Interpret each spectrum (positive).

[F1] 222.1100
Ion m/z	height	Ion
222.1125	1.00	C12H16NO3+ precursor
199.9962	0.10
195.1225	0.07
187.0963	0.03
178.1228	0.37	C11H16NO+ (loss of CO2)
177.0917	0.03
176.9806	0.09
163.0749	0.03
163.0387	0.13	C9H7O3+ (loss of C3H9N)
161.0955	0.06	C11H13O+ (loss of CH3NO2)
152.0709	0.07	C8H10NO2+ (loss of C4H6O)
149.0596	0.04	C9H9O2+ (loss of C3H7NO)
149.0232	0.13	C8H5O3+ (loss of C4H11N)
141.0916	0.03	C8H13O2+ (loss of C4H3NO)
135.0806	0.03	C9H11O+ (loss of C3H5NO2)
135.0439	0.12	C8H7O2+ (loss of C4H9NO)
133.0858	0.16
123.0802	0.03	C8H11O+ (loss of C4H5NO2)
122.0596	0.03	C7H8NO+ (loss of C5H8O2)
121.0646	0.07	C8H9O+ (loss of C4H7NO2)
119.0491	0.46	C8H7O+ (loss of C4H9NO2)
109.0645	0.04	C7H9O+ (loss of C5H7NO2)
107.0854	0.07	C8H11+ (loss of C4H5NO3)
107.0491	0.03
105.0332	0.03	C7H5O+ (loss of C5H11NO2)
99.0440	0.04	C5H7O2+ (loss of C7H9NO)
95.0493	0.03	C6H7O+ (loss of C6H9NO2)
91.0542	0.11	C7H7+ (loss of C5H9NO3)
90.9767	0.23
89.0597	0.33
87.0442	0.03
84.9599	0.03
73.0287	0.72	C3H5O2+ (loss of C9H11NO)
59.0495	0.03	C3H7O+ (loss of C9H9NO2)
58.0656	0.45	C3H8N+ (loss of C9H8O3)
57.0703	0.04	C4H9+ (loss of C8H7NO3)
Annotation: C12H16NO3+; most likely C12H15NO3 as [M+H]+. No structure assigned. Observed at 38 s.

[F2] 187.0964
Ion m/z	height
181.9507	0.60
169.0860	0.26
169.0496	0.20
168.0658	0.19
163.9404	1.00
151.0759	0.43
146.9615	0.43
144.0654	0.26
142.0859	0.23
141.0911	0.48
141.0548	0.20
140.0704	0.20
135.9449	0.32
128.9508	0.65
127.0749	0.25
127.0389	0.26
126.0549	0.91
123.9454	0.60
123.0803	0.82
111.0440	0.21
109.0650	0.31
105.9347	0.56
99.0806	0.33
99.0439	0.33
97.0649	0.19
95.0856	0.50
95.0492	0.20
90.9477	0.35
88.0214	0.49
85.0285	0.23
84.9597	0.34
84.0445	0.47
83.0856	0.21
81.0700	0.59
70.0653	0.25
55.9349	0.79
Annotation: Precursor loses H2O to 169.0860, 2 H2O to 151.0759, CH2O2 to 141.0911, CH2O2 + H2O to 123.0803. By mass alone: 144.0654 C6H10NO3+, 95.0856 C7H11+, 85.0285 C4H5O2+, 83.0856 C6H11+, 81.0700 C6H9+, 70.0653 C4H8N+. Observed at 38 s.

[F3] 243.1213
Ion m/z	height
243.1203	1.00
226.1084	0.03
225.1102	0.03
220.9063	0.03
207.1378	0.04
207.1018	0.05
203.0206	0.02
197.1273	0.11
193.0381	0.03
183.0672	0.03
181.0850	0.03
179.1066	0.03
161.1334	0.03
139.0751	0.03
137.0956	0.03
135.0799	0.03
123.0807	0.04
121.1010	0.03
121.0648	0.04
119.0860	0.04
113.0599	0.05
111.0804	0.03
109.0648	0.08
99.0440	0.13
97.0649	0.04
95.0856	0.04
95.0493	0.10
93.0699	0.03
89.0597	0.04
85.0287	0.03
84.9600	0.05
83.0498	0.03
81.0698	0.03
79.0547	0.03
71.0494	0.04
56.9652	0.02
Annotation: Precursor loses H2O to 225.1102, CH2O2 + H2O to 179.1066, C5H8O4 to 111.0804, C6H10O5 to 81.0698. By mass alone: 121.1010 C9H13+, 119.0860 C9H11+, 95.0856 C7H11+, 93.0699 C7H9+, 89.0597 C4H9O2+, 85.0287 C4H5O2+, 81.0698 C6H9+, 79.0547 C6H7+, 71.0494 C4H7O+. Observed at 39 s.

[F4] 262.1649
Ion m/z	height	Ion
255.8805	0.10
237.9082	0.15
233.0700	0.10
227.1279	0.13	C12H19O4+ (loss of H2O + NH3)
227.0561	0.11
205.1223	0.11
199.0957	0.20	C10H15O4+ (loss of C2H9NO)
183.0659	0.10
181.0856	0.12	C10H13O3+ (loss of C2H11NO2)
165.1023	0.10
156.1019	0.17	C8H14NO2+ (loss of C4H10O3)
139.0763	0.12	C8H11O2+ (loss of C4H13NO3)
138.0915	0.10	C8H12NO+ (loss of C4H12O4)
125.0598	0.12	C7H9O2+ (loss of C5H15NO3)
123.0805	0.13	C8H11O+ (loss of C4H13NO4)
117.0815	0.09
107.0854	0.12	C8H11+ (loss of C4H13NO5)
105.0702	0.09	C8H9+ (loss of C4H15NO5)
104.1069	0.15	C5H14NO+ (loss of C7H10O4)
99.0445	0.18	C5H7O2+ (loss of C7H17NO3)
87.0442	1.00	C4H7O2+ (loss of C8H17NO3)
85.0648	0.11	C5H9O+ (loss of C7H15NO4)
84.9595	0.14
83.0492	0.12	C5H7O+ (loss of C7H17NO4)
74.0970	0.09	C4H12N+ (loss of C8H12O5)
71.0495	0.12	C4H7O+ (loss of C8H17NO4)
69.0340	0.13	C4H5O+ (loss of C8H19NO4)
57.0704	0.18	C4H9+
Annotation: Ion formula probably C12H24NO5+. Observed at 37 s.

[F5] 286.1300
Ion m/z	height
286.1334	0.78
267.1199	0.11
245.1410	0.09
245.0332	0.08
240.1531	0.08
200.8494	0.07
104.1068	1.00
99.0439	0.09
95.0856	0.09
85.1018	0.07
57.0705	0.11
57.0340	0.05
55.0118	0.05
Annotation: By mass alone: 104.1068 C5H14NO+, 95.0856 C7H11+, 85.1018 C6H13+, 57.0705 C4H9+, 57.0340 C3H5O+. Observed at 39 s.

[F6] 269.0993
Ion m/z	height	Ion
269.0991	1.00	C11H18NaO6+ precursor
245.0321	0.02
239.0889	0.03	C10H16NaO5+ (loss of CH2O)
201.0429	0.06
183.0336	0.01
136.0617	0.02
123.0803	0.02	C8H11O+ (loss of C3H7NaO5)
113.9630	0.03
109.0640	0.02	C7H9O+ (loss of C4H9NaO5)
89.0599	0.03	C4H9O2+ (loss of C7H9NaO4)
87.0438	0.02	C4H7O2+ (loss of C7H11NaO4)
85.0644	0.02	C5H9O+ (loss of C6H9NaO5)
81.0700	0.02	C6H9+ (loss of C5H9NaO6)
74.0966	0.15
73.0286	0.10	C3H5O2+ (loss of C8H13NaO4)
69.0703	0.02	C5H9+
69.0336	0.02	C4H5O+
Annotation: C11H18NaO6+; most likely C11H18O6 as [M+Na]+. No structure assigned. A better scan would help confirm this. Observed at 38 s.

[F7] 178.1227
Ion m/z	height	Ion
178.1226	1.00	C11H16NO+ precursor
158.9615	0.01
155.9749	0.01
153.9557	0.02
149.0121	0.03
146.9613	0.04
135.9455	0.03
131.0018	0.01
128.9507	0.07
125.9610	0.01
120.0524	0.04
119.0491	0.43	C8H7O+ (loss of C3H9N)
105.0335	0.04	C7H5O+ (loss of C4H11N)
91.0542	0.10	C7H7+ (loss of C4H9NO)
89.0597	0.03
88.9684	0.01
88.0216	0.01
73.0287	0.08
59.0734	0.02
58.0656	0.20	C3H8N+ (loss of C8H8O)
56.9653	0.01
55.9348	0.02
Annotation: Tentatively trimethyl(phenacyl)azanium, C[N+](C)(C)CC(=O)c1ccccc1 or a related isomer (C11H16NO, [M]+). Observed at 37 s.
Ranked candidates for C11H16NO [M]+: trimethyl(phenacyl)azanium, C[N+](C)(C)CC(=O)c1ccccc1, p=0.26 | not listed, p=0.74

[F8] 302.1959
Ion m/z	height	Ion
302.1949	1.00	C15H28NO5+ precursor
283.1511	0.04
203.1100	0.04
202.1073	0.65	C9H16NO4+ (loss of C6H12O)
189.9355	0.03
181.0503	0.03
177.0545	0.05
169.0495	0.29
167.0698	0.03
163.0760	0.03	C10H11O2+ (loss of C5H17NO3)
162.0761	0.20	C6H12NO4+ (loss of C9H16O)
151.0389	0.42	C8H7O3+ (loss of C7H21NO2)
147.0440	0.06	C9H7O2+ (loss of C6H21NO3)
145.0860	0.06	C7H13O3+ (loss of C8H15NO2)
145.0495	0.19	C6H9O4+ (loss of C9H19NO)
129.0008	0.03
123.1167	0.04	C9H15+ (loss of C6H13NO5)
123.0439	0.07	C7H7O2+ (loss of C8H21NO3)
104.1070	0.15	C5H14NO+ (loss of C10H14O4)
102.0914	0.04	C5H12NO+
97.0649	0.03	C6H9O+
89.0234	0.27	C3H5O3+
83.0494	0.04	C5H7O+
81.0700	0.03	C6H9+
71.0130	0.03	C3H3O2+
57.0706	0.03	C4H9+
Annotation: Ion formula probably C15H28NO5+. Observed at 37 s.
Ranked candidates for C15H27NO5 [M+H]+: CC1(C)CC(O)CC(C)(C)N1CCOC(=O)CCC(=O)O, p=0.22 | CC1(C)CC(O)CC(C)(C)N1CCOC(=O)CCOC=O, p=0.08 | not listed, p=0.70

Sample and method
Organism: Homo sapiens
Acquired on: Q Exactive
Extract: ethanol-water (9:1)
Material: oral cavity swab
Method: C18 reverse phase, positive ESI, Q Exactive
Time: day 0
Repository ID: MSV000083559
